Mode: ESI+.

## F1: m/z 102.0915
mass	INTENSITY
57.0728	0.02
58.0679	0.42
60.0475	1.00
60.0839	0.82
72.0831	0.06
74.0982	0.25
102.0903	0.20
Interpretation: Ion formula probably C5H12NO+. RT = 8.8 min

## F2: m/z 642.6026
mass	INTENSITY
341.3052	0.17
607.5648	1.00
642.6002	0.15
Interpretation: Ion formula probably C39H80NO5+. RT = 8.8 min.
Peak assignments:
- 642.6002 precursor
- 607.5648 C39H75O4+ loss of H2O + NH3
- 341.3052 C21H41O3+

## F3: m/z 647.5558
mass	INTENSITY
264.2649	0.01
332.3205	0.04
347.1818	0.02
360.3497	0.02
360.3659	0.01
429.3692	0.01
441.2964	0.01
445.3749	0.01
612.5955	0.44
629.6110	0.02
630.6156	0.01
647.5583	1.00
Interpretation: Ion formula probably C39H76NaO5+. RT = 8.8 min

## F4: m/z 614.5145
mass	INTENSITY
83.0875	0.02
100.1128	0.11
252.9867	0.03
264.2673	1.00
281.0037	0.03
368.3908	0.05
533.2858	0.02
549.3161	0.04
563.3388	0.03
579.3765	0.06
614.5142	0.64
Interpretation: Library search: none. Ranked ion formulas (unconfirmed): C39H68NO4+ (score 0.32, explains 48%). Fragments with one fitting formula: 100.1128 C6H14N+. RT = 8.9 min

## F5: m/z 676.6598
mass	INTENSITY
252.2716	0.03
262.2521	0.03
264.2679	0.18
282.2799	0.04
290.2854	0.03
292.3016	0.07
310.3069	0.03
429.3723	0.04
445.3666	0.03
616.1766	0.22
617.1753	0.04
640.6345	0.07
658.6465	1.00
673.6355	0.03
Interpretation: Tentatively the lipid Cer 44:2;O2 (C44H85NO3, [M+H]+). RT = 8.9 min.
Peak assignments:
- 658.6465 C44H84NO2+ loss of H2O
- 292.3016 C20H38N+
- 264.2679 C18H34N+

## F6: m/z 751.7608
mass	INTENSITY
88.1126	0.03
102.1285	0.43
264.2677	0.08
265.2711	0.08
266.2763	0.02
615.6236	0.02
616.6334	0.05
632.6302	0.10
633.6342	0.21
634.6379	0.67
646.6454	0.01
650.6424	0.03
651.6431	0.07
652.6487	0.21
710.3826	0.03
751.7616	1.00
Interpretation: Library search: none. Ranked ion formulas (unconfirmed): C48H99N2O3+ (score 0.18, explains 56%). Fragments with one fitting formula: 102.1285 C6H16N+. RT = 8.9 min

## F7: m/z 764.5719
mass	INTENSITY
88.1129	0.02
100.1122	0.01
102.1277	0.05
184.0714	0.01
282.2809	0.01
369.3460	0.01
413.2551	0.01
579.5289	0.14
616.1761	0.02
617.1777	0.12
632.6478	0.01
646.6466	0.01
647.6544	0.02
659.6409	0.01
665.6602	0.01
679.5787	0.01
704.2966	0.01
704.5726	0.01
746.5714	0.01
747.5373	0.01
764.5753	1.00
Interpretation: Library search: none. Formula: undetermined. Fragments with one fitting formula: 102.1277 C6H16N+, 88.1129 C5H14N+. RT = 8.9 min

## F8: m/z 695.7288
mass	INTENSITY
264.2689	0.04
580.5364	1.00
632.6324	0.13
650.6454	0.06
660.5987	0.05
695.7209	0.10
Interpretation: Reads as inorganic or metal-containing ion. RT = 8.9 min

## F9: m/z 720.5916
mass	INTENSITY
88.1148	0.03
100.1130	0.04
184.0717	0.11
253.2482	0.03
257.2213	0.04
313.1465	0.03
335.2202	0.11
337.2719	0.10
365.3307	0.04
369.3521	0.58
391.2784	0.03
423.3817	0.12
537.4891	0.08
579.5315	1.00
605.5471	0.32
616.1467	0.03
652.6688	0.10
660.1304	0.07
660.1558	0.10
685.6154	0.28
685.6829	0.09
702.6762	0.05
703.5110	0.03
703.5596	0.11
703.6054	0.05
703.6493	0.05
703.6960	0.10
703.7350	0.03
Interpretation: Ion formula probably C47H78NO4+. A better scan would help confirm this. RT = 9.0 min

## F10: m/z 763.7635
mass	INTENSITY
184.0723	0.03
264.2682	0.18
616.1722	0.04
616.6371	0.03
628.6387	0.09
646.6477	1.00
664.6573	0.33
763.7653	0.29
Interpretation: Likely formula C49H95NO3 ([M+NH4]+, ion C49H99N2O3+). RT = 9.1 min.
Peak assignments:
- 763.7653 precursor
- 664.6573 C43H86NO3+ loss of C6H13N
- 646.6477 C43H84NO2+
- 264.2682 C18H34N+

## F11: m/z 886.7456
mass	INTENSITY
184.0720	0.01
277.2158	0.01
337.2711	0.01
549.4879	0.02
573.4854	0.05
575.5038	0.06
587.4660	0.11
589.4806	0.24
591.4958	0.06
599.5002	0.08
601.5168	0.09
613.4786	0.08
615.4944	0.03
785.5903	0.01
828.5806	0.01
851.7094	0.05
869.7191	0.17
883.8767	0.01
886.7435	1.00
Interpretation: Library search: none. Formula: undetermined. Neutral losses: NH3 to 869.7191, H2O + NH3 to 851.7094. RT = 9.1 min

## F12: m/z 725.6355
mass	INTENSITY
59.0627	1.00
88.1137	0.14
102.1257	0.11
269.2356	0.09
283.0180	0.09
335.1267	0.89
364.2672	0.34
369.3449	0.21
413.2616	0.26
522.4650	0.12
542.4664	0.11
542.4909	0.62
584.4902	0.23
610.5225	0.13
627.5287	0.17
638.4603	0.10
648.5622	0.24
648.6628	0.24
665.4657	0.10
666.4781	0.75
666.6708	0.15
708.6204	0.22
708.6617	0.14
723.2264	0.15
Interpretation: Ion formula probably C43H85N2O6+. This ion alone may not settle the call. RT = 9.1 min

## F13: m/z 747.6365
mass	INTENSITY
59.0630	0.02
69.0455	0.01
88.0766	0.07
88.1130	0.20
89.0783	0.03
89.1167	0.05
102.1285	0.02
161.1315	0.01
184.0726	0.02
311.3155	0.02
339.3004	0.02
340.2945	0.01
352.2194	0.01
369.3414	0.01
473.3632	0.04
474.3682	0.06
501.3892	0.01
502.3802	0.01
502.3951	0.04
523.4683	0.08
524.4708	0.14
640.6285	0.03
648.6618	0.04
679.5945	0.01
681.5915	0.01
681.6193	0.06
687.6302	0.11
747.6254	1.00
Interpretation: Ion formula probably C49H83N2O3+. This ion alone may not settle the call. RT = 9.2 min.
Peak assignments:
- 687.6302 C48H81NO+•
- 681.6193 C46H81O3+ loss of C3H2N2
- 681.5915 C44H77N2O3+ loss of C5H6
- 679.5945 C48H75N2+ loss of CH8O3
- 640.6285 C43H80N2O+•
- 524.4708 C35H60N2O+•
- 473.3632 C33H47NO+•
- 339.3004 C20H39N2O2+
- 102.1285 C6H16N+
- 88.1130 C5H14N+
- 88.0766 C4H10NO+
- 69.0455 C3H5N2+

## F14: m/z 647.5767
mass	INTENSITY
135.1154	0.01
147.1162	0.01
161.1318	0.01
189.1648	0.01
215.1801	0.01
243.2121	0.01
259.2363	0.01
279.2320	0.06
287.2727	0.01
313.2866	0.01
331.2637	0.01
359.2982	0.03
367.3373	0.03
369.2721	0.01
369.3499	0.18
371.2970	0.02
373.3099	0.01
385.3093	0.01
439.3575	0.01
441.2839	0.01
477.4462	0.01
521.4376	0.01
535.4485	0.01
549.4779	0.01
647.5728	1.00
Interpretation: Tentatively the lipid CE 18:3 (C45H74O2, [M+H]+). RT = 9.2 min.
Peak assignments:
- 647.5728 precursor
- 535.4485 C37H59O2+
- 477.4462 C35H57+
- 439.3575 C30H47O2+
- 385.3093 C26H41O2+
- 369.3499 C27H45+
- 367.3373 C27H43+
- 287.2727 C21H35+
- 279.2320 C18H31O2+
- 189.1648 C14H21+
- 161.1318 C12H17+
- 147.1162 C11H15+

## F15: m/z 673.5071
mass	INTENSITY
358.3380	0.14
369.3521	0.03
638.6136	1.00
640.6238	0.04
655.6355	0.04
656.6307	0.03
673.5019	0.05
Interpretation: Reads as inorganic or metal-containing ion. RT = 9.2 min

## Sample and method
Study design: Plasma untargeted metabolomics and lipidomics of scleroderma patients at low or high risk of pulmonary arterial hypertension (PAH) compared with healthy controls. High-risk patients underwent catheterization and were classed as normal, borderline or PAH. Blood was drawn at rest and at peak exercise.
This injection: method: reversed-phase LC-MS, positive mode, QTOF; run type: pooled QC
Project: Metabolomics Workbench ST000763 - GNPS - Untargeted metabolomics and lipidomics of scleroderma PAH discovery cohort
